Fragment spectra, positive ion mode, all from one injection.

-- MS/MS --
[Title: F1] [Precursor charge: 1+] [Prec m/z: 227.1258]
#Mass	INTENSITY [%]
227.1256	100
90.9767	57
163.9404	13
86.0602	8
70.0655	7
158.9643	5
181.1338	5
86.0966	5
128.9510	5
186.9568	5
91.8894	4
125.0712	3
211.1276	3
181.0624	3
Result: Reads as inorganic or metal-containing ion. This scan alone may not settle the call. Eluted at 122 s.

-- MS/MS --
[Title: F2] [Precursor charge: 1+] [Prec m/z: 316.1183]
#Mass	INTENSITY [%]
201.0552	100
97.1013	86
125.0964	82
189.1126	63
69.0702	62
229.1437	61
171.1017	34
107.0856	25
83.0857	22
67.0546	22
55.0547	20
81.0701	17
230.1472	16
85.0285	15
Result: Ion formula probably C17H18NO5+. Eluted at 243 s.
Fragment ions: 55.0547 C4H7+ | 67.0546 C5H7+ | 69.0702 C5H9+ | 81.0701 C6H9+ | 83.0857 C6H11+ | 85.0285 C4H5O2+ | 97.1013 C7H13+ | 107.0856 C8H11+ | 125.0964 C8H13O+ | 201.0552 C12H9O3+

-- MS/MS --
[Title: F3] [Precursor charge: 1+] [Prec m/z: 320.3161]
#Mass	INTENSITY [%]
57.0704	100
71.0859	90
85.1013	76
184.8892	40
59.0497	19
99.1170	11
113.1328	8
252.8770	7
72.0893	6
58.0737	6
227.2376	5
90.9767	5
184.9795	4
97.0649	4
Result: C18H42NO3+; most likely C18H38O3 as [M+NH4]+. No structure assigned. Eluted at 404 s.
Fragment ions: 57.0704 C4H9+ | 59.0497 C3H7O+ | 71.0859 C5H11+ | 85.1013 C6H13+ | 97.0649 C6H9O+ | 99.1170 C7H15+ | 113.1328 C8H17+ | 227.2376 C15H31O+ (loss of C3H11NO2)
Possible structures for C18H38O3 [M+NH4]+ (probability): 1-(1-dodecoxypropan-2-yloxy)propan-2-ol, CCCCCCCCCCCCOCC(C)OCC(C)O, p=0.24 | none of these, p=0.76

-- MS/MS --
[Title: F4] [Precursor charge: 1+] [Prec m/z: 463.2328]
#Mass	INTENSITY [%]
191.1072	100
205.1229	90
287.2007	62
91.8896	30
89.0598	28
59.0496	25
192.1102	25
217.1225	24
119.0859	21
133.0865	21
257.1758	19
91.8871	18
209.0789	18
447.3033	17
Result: Ion formula probably C25H35O8+. Eluted at 287 s.
Fragment ions: 59.0496 C3H7O+ | 89.0598 C4H9O2+ | 119.0859 C9H11+ | 133.0865 C6H13O3+ | 191.1072 C12H15O2+ | 205.1229 C13H17O2+ | 217.1225 C14H17O2+ | 257.1758 C14H25O4+ | 287.2007 C19H27O2+

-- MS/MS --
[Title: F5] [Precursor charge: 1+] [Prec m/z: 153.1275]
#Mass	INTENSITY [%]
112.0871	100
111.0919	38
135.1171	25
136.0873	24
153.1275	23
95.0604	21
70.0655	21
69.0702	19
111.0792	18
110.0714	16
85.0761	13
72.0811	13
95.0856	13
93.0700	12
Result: Neutral losses: H2O to 135.1171. Fragments with one fitting formula: 135.1171 C10H15+, 112.0871 C5H10N3+, 111.0919 C6H11N2+, 110.0714 C5H8N3+, 95.0856 C7H11+, 95.0604 C5H7N2+, 93.0700 C7H9+, 85.0761 C4H9N2+, 69.0702 C5H9+. Possible markers: 110.0714 (histidine immonium). No formula scored well. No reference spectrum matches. Eluted at 419 s.

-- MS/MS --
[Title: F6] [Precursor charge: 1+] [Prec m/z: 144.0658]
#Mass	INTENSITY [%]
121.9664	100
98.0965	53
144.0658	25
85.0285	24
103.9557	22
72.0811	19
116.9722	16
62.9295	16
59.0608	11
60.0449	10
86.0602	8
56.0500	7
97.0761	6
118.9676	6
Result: Ion formula probably C6H10NO3+. Possibly formed in the source. Much of the strong signal is not assigned to this ion. Eluted at 465 s.

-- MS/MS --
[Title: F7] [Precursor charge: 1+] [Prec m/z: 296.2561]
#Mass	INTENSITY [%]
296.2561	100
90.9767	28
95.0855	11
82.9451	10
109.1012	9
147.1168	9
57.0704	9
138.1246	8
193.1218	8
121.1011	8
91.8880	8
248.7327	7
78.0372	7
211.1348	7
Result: Ion formula probably C16H35NNaO2+. This ion alone may not settle the call. Eluted at 260 s.

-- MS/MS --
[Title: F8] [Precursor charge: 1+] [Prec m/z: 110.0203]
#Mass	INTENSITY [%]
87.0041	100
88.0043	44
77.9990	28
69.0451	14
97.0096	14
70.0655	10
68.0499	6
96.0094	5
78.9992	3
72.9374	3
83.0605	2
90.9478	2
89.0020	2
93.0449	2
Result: No formula scored well. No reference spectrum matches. Eluted at 408 s.

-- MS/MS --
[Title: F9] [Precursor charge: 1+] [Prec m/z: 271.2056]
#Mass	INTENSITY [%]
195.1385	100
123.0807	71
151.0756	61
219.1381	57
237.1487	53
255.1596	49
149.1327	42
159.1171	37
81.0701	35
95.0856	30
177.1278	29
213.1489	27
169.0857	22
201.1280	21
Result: Fragments with one fitting formula: 159.1171 C12H15+, 149.1327 C11H17+, 123.0807 C8H11O+, 95.0856 C7H11+, 81.0701 C6H9+. No formula scored well. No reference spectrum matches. Eluted at 223 s.

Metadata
Species: Homo sapiens
Acquired on: Q Exactive
Study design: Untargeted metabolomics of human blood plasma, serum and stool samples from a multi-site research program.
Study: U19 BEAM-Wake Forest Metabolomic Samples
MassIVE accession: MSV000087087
